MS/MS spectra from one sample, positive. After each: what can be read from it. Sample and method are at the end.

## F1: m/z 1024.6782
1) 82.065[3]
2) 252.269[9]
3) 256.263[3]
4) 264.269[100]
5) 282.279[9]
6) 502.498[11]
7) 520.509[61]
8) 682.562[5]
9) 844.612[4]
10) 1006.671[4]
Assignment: Likely formula C52H97NO18 ([M+H]+, ion C52H98NO18+). Class: Sphingolipids. It comes off at 20.4 min.
Peak formulas, by exact mass: 252.269 C17H34N+ | 264.269 C18H34N+ | 282.279 C18H36NO+ | 502.498 C34H64NO+ | 682.562 C40H76NO7+
Possible structures for C52H97NO18 [M+H]+ (probability): 29% CCCCCCCCCCCCCC=CC(O)C(COC1OC(CO)C(OC2OC(CO)C(OC3OC(CO)C(O)C(O)C3O)C(O)C2O)C(O)C1O)NC(=O)CCCCCCCCCCCCCCC | 9% iGb3Cer d18:1/16:0, CCCCCCCCCCCCCC=CC(O)C(COC1OC(CO)C(OC2OC(CO)C(O)C(OC3OC(CO)C(O)C(O)C3O)C2O)C(O)C1O)NC(=O)CCCCCCCCCCCCCCC | 5% CCCCCCCCCCCCCC=CC(O)C(COC1OC(COC2OC(COC3OC(CO)C(O)C(O)C3O)C(O)C(O)C2O)C(O)C(O)C1O)NC(=O)CCCCCCCCCCCCCCC | 57% not listed

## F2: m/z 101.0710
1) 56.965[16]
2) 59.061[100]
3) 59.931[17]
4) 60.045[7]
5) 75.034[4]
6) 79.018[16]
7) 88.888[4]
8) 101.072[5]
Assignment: Likely formula C4H8N2O ([M+H]+, ion C4H9N2O+). It comes off at 20.8 min.
Peak formulas, by exact mass: 59.061 C2H7N2+ loss of C2H2O | 60.045 C2H6NO+ loss of C2H3N | 101.072 C4H9N2O+ precursor

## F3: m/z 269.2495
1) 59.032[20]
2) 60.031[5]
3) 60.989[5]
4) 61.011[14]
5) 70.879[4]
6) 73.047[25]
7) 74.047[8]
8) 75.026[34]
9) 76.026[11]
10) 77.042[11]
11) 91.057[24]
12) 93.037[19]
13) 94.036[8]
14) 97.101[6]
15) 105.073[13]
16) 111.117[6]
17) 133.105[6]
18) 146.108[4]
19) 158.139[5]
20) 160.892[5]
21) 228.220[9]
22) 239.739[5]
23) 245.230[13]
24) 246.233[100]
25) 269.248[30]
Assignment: Formula: undetermined. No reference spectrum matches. It comes off at 19.8 min.

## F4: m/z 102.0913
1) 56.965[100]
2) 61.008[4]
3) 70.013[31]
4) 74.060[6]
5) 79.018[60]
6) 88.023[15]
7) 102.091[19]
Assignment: Ion formula C5H12NO+; adduct and structure open. May be an in-source fragment. Much of the strong signal is not assigned to this ion. It comes off at 20.5 min.

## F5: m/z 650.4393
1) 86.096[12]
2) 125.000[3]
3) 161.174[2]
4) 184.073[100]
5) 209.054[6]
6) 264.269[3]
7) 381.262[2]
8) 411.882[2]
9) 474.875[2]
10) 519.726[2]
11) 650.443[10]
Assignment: A weak lead: PC 25:1;O, C33H65NO9P, [M]+. It comes off at 20.2 min.
Peak formulas, by exact mass: 86.096 C5H12N+ | 184.073 C5H15NO4P+ | 650.443 C33H65NO9P+ precursor

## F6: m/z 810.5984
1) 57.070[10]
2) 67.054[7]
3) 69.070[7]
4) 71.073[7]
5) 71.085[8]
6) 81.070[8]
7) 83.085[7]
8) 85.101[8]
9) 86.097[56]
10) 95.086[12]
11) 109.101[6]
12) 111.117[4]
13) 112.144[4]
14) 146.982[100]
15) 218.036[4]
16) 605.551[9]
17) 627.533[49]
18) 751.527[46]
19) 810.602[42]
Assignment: Ion formula probably C46H85NO8P+. This scan alone may not settle the call. It comes off at 19.9 min.

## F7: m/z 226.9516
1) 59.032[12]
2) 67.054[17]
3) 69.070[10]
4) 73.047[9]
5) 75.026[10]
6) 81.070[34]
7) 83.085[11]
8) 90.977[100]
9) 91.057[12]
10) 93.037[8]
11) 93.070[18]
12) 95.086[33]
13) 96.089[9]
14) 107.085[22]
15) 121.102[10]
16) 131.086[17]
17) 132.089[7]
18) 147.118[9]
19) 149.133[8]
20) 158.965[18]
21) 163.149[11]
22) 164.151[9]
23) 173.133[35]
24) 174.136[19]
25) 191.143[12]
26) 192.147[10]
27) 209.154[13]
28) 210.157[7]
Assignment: Likely salt cluster ion: C3H3O6Na4+. This scan alone may not settle the call. It comes off at 19.7 min.

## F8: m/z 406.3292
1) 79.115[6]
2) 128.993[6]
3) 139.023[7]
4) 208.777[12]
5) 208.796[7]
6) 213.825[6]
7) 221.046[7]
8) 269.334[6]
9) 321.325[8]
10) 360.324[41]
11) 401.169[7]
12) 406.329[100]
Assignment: Ion formula C23H45NNaO3+; adduct and structure open. This ion alone may not settle the call. It comes off at 20.0 min.

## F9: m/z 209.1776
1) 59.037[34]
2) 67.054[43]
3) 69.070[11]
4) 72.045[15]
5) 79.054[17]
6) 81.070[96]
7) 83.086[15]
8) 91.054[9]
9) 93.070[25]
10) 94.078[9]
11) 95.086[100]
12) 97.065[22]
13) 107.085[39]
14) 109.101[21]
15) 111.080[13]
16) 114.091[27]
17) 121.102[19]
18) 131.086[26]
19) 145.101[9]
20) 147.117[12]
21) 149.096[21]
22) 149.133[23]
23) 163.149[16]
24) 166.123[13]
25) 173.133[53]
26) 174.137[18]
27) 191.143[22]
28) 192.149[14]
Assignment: Small ions: 166.123 C10H16NO+, 163.149 C12H19+, 149.133 C11H17+. Formula: undetermined. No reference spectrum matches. It comes off at 19.8 min.

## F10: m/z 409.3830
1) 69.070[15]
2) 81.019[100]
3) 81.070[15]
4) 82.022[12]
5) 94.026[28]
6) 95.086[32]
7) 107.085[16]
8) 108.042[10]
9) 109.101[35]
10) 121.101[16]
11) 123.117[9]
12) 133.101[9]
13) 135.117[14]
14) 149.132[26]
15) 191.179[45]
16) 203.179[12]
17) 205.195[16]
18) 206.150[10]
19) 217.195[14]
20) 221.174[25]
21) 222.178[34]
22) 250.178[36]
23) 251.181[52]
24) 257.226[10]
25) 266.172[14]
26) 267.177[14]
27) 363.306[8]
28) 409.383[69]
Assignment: Ion formula probably C30H49+. The call may need more than this one scan. It comes off at 19.8 min.

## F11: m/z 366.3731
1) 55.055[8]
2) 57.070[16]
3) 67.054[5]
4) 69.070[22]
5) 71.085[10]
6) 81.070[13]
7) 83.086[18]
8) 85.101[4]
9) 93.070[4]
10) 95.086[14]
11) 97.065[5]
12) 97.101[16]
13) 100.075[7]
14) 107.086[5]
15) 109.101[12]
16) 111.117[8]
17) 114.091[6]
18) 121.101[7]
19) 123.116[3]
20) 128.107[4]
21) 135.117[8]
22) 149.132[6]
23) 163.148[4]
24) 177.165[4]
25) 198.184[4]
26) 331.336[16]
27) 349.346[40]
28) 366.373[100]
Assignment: Likely formula C24H47NO ([M+H]+, ion C24H48NO+). Class: Fatty Acyls. It comes off at 20.4 min.
Peak formulas, by exact mass: 55.055 C4H7+ | 57.070 C4H9+ | 67.054 C5H7+ | 69.070 C5H9+ | 71.085 C5H11+ | 81.070 C6H9+ | 83.086 C6H11+ | 85.101 C6H13+ | 93.070 C7H9+ | 95.086 C7H11+ | 97.065 C6H9O+ | 97.101 C7H13+ | 100.075 C5H10NO+ | 107.086 C8H11+ | 109.101 C8H13+ | 111.117 C8H15+ | 114.091 C6H12NO+ | 121.101 C9H13+ | 123.116 C9H15+ | 128.107 C7H14NO+ | 135.117 C10H15+ | 149.132 C11H17+ | 163.148 C12H19+ | 177.165 C13H21+ | 198.184 C12H24NO+ | 331.336 C24H43+ loss of H2O + NH3 | 349.346 C24H45O+ loss of NH3 | 366.373 C24H48NO+ precursor

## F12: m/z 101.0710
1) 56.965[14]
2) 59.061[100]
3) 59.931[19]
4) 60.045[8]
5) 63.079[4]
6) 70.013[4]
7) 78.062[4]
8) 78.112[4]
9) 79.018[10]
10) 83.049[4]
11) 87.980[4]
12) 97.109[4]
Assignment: Ion formula C4H9N2O+; adduct and structure open. This scan alone may not settle the call. It comes off at 20.0 min.
Peak formulas, by exact mass: 59.061 C2H7N2+ loss of C2H2O | 60.045 C2H6NO+ loss of C2H3N

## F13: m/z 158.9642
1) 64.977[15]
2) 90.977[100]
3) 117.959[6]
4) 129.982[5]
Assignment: Reads as inorganic or metal-containing ion. It comes off at 19.9 min.

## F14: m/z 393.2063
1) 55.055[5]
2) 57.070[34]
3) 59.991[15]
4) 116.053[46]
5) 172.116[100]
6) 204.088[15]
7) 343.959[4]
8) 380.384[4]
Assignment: Likely formula C18H36N2OS3 ([M+H]+, ion C18H37N2OS3+). It comes off at 19.9 min.
Peak formulas, by exact mass: 55.055 C4H7+ | 57.070 C4H9+ | 59.991 CH2NS+ | 116.053 C5H10NS+ | 172.116 C9H18NS+ | 204.088 C9H18NS2+
Possible structures for C18H36N2OS3 [M+H]+ (probability): 16% CCCCN(CCCC)C(=O)SSC(=S)N(CCCC)CCCC (in silico) | 3% CCCCN(CCCC)C(=S)S(=O)C(=S)N(CCCC)CCCC (in silico) | 81% not listed

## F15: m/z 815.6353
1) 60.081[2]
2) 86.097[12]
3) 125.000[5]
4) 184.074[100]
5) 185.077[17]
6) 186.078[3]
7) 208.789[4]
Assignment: Probably PC 38:2, C46H88NO8P, as [M+H]+. The selected precursor is its M+1 isotope peak. It comes off at 19.6 min.

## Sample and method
Acquired on: Q Exactive HF
Preparation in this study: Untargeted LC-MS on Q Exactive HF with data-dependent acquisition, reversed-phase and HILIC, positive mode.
Method: reversed-phase LC, positive mode, DDA
Run type: pooled QC
Data set: Metabolomics Workbench ST001429 - GNPS MYC regulates ribosome biogenesis and mitochondrial gene expression programs through its interaction with Host Cell Factor-1
Tags: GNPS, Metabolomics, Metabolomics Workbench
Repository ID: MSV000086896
